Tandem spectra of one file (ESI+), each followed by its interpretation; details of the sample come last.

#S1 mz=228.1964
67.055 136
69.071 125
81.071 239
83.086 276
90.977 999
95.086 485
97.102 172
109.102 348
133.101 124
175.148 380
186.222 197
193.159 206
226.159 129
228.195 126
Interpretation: Composition C13H26NO2+; not identified further. (p = 0.99). tR 613 s.
Peak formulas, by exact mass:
m/z 67.055 C5H7+ (loss of C8H19NO2)
m/z 69.071 C5H9+ (loss of C8H17NO2)
m/z 81.071 C6H9+ (loss of C7H17NO2)
m/z 83.086 C6H11+ (loss of C7H15NO2)
m/z 95.086 C7H11+ (loss of C6H15NO2)
m/z 97.102 C7H13+ (loss of C6H13NO2)
m/z 109.102 C8H13+ (loss of C5H13NO2)
m/z 133.101 C10H13+ (loss of C3H13NO2)
m/z 175.148 C13H19+ (loss of 2 H2O + NH3)
m/z 193.159 C13H21O+ (loss of H2O + NH3)
m/z 228.195 precursor

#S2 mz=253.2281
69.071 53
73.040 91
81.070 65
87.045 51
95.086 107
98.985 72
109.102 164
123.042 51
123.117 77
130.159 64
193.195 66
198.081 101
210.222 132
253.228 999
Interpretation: Tentative composition C15H29N2O+. (p = 0.88). tR 615 s.
Peak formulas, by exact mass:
m/z 69.071 C5H9+ (loss of C10H20N2O)
m/z 73.040 C2H5N2O+ (loss of C13H24)
m/z 81.070 C6H9+ (loss of C9H20N2O)
m/z 95.086 C7H11+ (loss of C8H18N2O)
m/z 109.102 C8H13+ (loss of C7H16N2O)
m/z 123.117 C9H15+ (loss of C6H14N2O)
m/z 130.159 C8H20N+ (loss of C7H9NO)
m/z 193.195 C14H25+ (loss of CH4N2O)
m/z 210.222 C14H28N+ (loss of HNCO)
m/z 253.228 precursor

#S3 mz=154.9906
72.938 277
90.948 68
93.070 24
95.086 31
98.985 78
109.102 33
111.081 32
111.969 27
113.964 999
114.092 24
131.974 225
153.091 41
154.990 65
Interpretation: Likely inorganic or metal-containing ion. (p = 0.80). tR 615 s.

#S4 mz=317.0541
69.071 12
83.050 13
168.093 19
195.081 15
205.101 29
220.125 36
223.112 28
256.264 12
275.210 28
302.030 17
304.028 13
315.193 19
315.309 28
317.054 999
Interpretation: By mass alone: 83.050 C5H7O+, 69.071 C5H9+. No confident formula. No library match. tR 617 s.

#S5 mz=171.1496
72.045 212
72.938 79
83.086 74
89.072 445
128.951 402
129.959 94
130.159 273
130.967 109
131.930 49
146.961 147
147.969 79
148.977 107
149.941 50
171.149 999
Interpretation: C9H19N2O+; most likely C9H18N2O as [M+H]+. No structure assigned. tR 617 s.

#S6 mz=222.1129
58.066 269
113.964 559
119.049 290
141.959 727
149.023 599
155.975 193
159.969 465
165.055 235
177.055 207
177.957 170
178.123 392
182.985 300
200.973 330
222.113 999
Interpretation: Tentative composition C12H16NO3+. The call may need more than this one scan. tR 618 s.

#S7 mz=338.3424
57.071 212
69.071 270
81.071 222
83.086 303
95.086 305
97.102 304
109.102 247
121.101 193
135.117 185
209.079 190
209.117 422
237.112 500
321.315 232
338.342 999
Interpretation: Composition C22H44NO+; not identified further. (p = 1.00). tR 618 s.
Peak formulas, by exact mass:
m/z 57.071 C4H9+
m/z 69.071 C5H9+
m/z 81.071 C6H9+
m/z 83.086 C6H11+
m/z 95.086 C7H11+
m/z 97.102 C7H13+
m/z 109.102 C8H13+
m/z 121.101 C9H13+
m/z 135.117 C10H15+
m/z 321.315 C22H41O+ (loss of NH3)
m/z 338.342 precursor

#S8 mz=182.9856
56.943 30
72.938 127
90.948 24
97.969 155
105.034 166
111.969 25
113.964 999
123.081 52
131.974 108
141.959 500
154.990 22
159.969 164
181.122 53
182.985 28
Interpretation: Likely inorganic or metal-containing ion. (p = 0.80). tR 618 s.

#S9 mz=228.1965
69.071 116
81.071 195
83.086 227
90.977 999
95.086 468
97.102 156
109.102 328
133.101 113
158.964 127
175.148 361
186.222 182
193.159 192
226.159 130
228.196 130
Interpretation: Composition C13H26NO2+; not identified further. (p = 0.99). tR 619 s.
Peak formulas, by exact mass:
m/z 69.071 C5H9+ (loss of C8H17NO2)
m/z 81.071 C6H9+ (loss of C7H17NO2)
m/z 83.086 C6H11+ (loss of C7H15NO2)
m/z 95.086 C7H11+ (loss of C6H15NO2)
m/z 97.102 C7H13+ (loss of C6H13NO2)
m/z 109.102 C8H13+ (loss of C5H13NO2)
m/z 133.101 C10H13+ (loss of C3H13NO2)
m/z 175.148 C13H19+ (loss of 2 H2O + NH3)
m/z 193.159 C13H21O+ (loss of H2O + NH3)
m/z 228.196 precursor

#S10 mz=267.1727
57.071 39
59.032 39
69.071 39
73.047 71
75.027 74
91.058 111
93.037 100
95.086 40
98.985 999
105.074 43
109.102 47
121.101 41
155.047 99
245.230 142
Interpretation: [M+H]+ of C12H27O4P; best candidate, uncertain: Tributyl phosphate, CCCCOP(=O)(OCCCC)OCCCC. Class: Organic phosphoric acids and derivatives. (p = 0.57). tR 619 s.
Peak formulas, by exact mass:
m/z 95.086 C7H11+ (loss of C5H17O4P)
m/z 98.985 H4O4P+ (loss of C12H24)
m/z 109.102 C8H13+ (loss of C4H15O4P)
m/z 121.101 C9H13+ (loss of C3H15O4P)
m/z 155.047 C4H12O4P+ (loss of C8H16)
Candidates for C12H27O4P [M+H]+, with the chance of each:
0.57 Tributyl phosphate, CCCCOP(=O)(OCCCC)OCCCC
0.08 Triisobutyl phosphate, CC(C)COP(=O)(OCC(C)C)OCC(C)C
0.35 something else

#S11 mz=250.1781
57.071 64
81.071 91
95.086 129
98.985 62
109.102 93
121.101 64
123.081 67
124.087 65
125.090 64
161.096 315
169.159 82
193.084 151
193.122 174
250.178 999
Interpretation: Composition C13H25NNaO2+; not identified further. Another ion of the same compound would help confirm this. tR 619 s.

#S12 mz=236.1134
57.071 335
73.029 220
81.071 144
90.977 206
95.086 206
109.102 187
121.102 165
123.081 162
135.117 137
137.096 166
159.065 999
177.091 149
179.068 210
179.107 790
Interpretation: Tentative composition C9H18NO6+. tR 620 s.

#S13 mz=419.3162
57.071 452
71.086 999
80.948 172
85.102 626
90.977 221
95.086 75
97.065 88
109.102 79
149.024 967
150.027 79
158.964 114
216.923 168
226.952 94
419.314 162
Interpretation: C26H43O4+; most likely C26H42O4 as [M+H]+. No structure assigned. Class: Benzene and substituted derivatives. (p = 0.93). tR 620 s.
Peak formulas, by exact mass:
m/z 57.071 C4H9+
m/z 71.086 C5H11+
m/z 85.102 C6H13+
m/z 95.086 C7H11+
m/z 97.065 C6H9O+
m/z 109.102 C8H13+
m/z 149.024 C8H5O3+
m/z 419.314 precursor
Candidates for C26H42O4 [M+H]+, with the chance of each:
0.30 Diisononyl phthalate, CC(C)CCCCCCOC(=O)c1ccccc1C(=O)OCCCCCCC(C)C
0.05 Bis(3,5,5-trimethylhexyl) phthalate, CC(CCOC(=O)c1ccccc1C(=O)OCCC(C)CC(C)(C)C)CC(C)(C)C
0.03 bis(2,4-dimethylheptyl) benzene-1,2-dicarboxylate, CCCC(C)CC(C)COC(=O)c1ccccc1C(=O)OCC(C)CC(C)CCC
0.62 something else

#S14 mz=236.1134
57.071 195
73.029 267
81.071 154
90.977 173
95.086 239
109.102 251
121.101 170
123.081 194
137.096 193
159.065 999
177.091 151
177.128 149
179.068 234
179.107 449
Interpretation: Tentative composition C9H18NO6+. (p = 0.69). tR 626 s.
Peak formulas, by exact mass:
m/z 57.071 C4H9+ (loss of C5H9NO6)
m/z 73.029 C3H5O2+ (loss of C6H13NO4)
m/z 81.071 C6H9+ (loss of C3H9NO6)
m/z 95.086 C7H11+ (loss of C2H7NO6)
m/z 109.102 C8H13+ (loss of CH5NO6)
m/z 123.081 C8H11O+ (loss of CH7NO5)
m/z 159.065 C7H11O4+ (loss of C2H7NO2)
Candidates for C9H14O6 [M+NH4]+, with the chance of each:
0.34 triacetin, CC(=O)OCC(COC(C)=O)OC(C)=O
0.66 something else

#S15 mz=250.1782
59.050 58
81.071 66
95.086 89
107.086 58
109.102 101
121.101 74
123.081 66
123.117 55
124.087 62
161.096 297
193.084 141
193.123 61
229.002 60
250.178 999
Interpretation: Composition C13H25NNaO2+; not identified further. Another ion of the same compound would help confirm this. (p = 0.97). tR 627 s.
Peak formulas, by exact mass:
m/z 59.050 C3H7O+ (loss of C10H18NNaO)
m/z 81.071 C6H9+ (loss of C7H16NNaO2)
m/z 95.086 C7H11+ (loss of C6H14NNaO2)
m/z 107.086 C8H11+ (loss of C5H14NNaO2)
m/z 109.102 C8H13+ (loss of C5H12NNaO2)
m/z 121.101 C9H13+ (loss of C4H12NNaO2)
m/z 123.081 C8H11O+ (loss of C5H14NNaO)
m/z 123.117 C9H15+ (loss of C4H10NNaO2)
m/z 250.178 precursor

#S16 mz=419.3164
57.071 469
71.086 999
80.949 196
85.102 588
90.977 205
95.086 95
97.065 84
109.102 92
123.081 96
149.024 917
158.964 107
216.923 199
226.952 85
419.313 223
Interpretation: C26H43O4+; most likely C26H42O4 as [M+H]+. No structure assigned. Class: Benzene and substituted derivatives. (p = 0.92). tR 627 s.
Peak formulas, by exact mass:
m/z 57.071 C4H9+
m/z 71.086 C5H11+
m/z 85.102 C6H13+
m/z 95.086 C7H11+
m/z 97.065 C6H9O+
m/z 109.102 C8H13+
m/z 123.081 C8H11O+
m/z 149.024 C8H5O3+
m/z 419.313 precursor
Candidates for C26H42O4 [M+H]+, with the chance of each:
0.30 Diisononyl phthalate, CC(C)CCCCCCOC(=O)c1ccccc1C(=O)OCCCCCCC(C)C
0.05 Bis(3,5,5-trimethylhexyl) phthalate, CC(CCOC(=O)c1ccccc1C(=O)OCCC(C)CC(C)(C)C)CC(C)(C)C
0.03 bis(2,4-dimethylheptyl) benzene-1,2-dicarboxylate, CCCC(C)CC(C)COC(=O)c1ccccc1C(=O)OCC(C)CC(C)CCC
0.62 something else

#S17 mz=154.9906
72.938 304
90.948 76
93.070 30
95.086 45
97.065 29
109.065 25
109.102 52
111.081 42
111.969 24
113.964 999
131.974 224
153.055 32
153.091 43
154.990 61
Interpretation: Likely inorganic or metal-containing ion. (p = 0.80). tR 629 s.

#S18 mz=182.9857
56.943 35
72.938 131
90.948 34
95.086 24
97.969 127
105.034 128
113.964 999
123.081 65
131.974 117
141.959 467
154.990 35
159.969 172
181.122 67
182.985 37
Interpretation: Likely inorganic or metal-containing ion. (p = 0.80). tR 630 s.

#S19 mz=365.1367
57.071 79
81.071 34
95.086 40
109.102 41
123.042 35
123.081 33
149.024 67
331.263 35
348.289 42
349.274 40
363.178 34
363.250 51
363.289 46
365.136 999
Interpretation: Tentative composition C20H22NaO5+. (p = 0.84). tR 630 s.
Peak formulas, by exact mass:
m/z 57.071 C4H9+
m/z 81.071 C6H9+
m/z 95.086 C7H11+
m/z 109.102 C8H13+
m/z 123.042 C5H8NaO2+
m/z 123.081 C8H11O+
m/z 149.024 C8H5O3+
m/z 365.136 precursor

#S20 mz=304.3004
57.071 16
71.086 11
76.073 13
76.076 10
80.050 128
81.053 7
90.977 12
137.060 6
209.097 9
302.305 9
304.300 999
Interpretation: Tentatively Cetylpyridinium, CCCCCCCCCCCCCCCC[n+]1ccccc1 or a related isomer (C21H38N, [M]+). A better scan would help confirm this. (p = 0.56). tR 631 s.
Peak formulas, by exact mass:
m/z 57.071 C4H9+
m/z 71.086 C5H11+
m/z 80.050 C5H6N+
m/z 304.300 precursor
Candidates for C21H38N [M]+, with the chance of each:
0.56 Cetylpyridinium, CCCCCCCCCCCCCCCC[n+]1ccccc1
0.44 something else

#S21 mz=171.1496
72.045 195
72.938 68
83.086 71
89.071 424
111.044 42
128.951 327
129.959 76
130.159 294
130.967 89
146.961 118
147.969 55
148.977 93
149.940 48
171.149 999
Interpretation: C9H19N2O+; most likely C9H18N2O as [M+H]+. No structure assigned. tR 631 s.

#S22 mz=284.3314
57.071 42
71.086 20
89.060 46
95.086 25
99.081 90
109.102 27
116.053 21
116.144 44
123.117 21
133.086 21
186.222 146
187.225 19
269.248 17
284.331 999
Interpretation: Tentative composition C19H42N+. A better scan would help confirm this. (p = 0.73). tR 634 s.
Peak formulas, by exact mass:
m/z 57.071 C4H9+
m/z 71.086 C5H11+
m/z 116.144 C7H18N+ (loss of C12H24)
m/z 186.222 C12H28N+ (loss of C7H14)
m/z 284.331 precursor

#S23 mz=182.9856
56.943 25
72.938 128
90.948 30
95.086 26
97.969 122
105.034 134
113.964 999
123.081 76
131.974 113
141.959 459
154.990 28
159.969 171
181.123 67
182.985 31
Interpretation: Likely inorganic or metal-containing ion. (p = 0.80). tR 635 s.

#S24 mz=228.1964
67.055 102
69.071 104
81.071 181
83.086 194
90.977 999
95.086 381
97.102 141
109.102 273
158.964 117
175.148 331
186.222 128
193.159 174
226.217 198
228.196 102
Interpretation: Composition C13H26NO2+; not identified further. (p = 0.99). tR 635 s.
Peak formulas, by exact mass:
m/z 67.055 C5H7+ (loss of C8H19NO2)
m/z 69.071 C5H9+ (loss of C8H17NO2)
m/z 81.071 C6H9+ (loss of C7H17NO2)
m/z 83.086 C6H11+ (loss of C7H15NO2)
m/z 95.086 C7H11+ (loss of C6H15NO2)
m/z 97.102 C7H13+ (loss of C6H13NO2)
m/z 109.102 C8H13+ (loss of C5H13NO2)
m/z 175.148 C13H19+ (loss of 2 H2O + NH3)
m/z 193.159 C13H21O+ (loss of H2O + NH3)
m/z 228.196 precursor

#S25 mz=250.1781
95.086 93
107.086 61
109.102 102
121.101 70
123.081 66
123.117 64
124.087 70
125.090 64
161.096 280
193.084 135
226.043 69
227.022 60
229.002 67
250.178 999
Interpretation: Composition C13H25NNaO2+; not identified further. Another ion of the same compound would help confirm this. (p = 0.97). tR 636 s.
Peak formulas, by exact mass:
m/z 95.086 C7H11+ (loss of C6H14NNaO2)
m/z 107.086 C8H11+ (loss of C5H14NNaO2)
m/z 109.102 C8H13+ (loss of C5H12NNaO2)
m/z 121.101 C9H13+ (loss of C4H12NNaO2)
m/z 123.081 C8H11O+ (loss of C5H14NNaO)
m/z 123.117 C9H15+ (loss of C4H10NNaO2)
m/z 250.178 precursor

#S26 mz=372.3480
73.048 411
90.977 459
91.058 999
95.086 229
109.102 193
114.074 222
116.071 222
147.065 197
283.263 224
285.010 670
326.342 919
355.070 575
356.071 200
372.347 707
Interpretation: Tentative composition C22H46NO3+. tR 639 s.

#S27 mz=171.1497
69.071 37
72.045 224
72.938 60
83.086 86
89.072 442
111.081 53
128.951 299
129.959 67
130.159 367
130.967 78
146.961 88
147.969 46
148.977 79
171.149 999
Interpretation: C9H19N2O+; most likely C9H18N2O as [M+H]+. No structure assigned. tR 639 s.

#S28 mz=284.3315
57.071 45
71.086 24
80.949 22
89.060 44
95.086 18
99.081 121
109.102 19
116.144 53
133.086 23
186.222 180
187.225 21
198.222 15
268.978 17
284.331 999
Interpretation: Tentative composition C19H42N+. (p = 0.76). tR 640 s.
Peak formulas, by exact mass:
m/z 57.071 C4H9+
m/z 71.086 C5H11+
m/z 116.144 C7H18N+ (loss of C12H24)
m/z 186.222 C12H28N+ (loss of C7H14)
m/z 198.222 C13H28N+ (loss of C6H14)
m/z 284.331 precursor

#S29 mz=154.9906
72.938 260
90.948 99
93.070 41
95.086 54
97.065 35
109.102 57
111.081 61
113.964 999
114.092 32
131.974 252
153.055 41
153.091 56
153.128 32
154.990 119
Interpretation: Likely inorganic or metal-containing ion. (p = 0.80). tR 640 s.

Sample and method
Instrument: Q Exactive HF-X
Study design: Interlaboratory comparison of LC-MS analysis of marine dissolved organic matter and algal extracts. Runs are replicate injections of DOM samples and blanks from one lab in positive mode.
Run type: blank
Method: positive mode, MS2, Q Exactive HF-X
Project: DOM Interlab-LCMS 2021 - lab 18
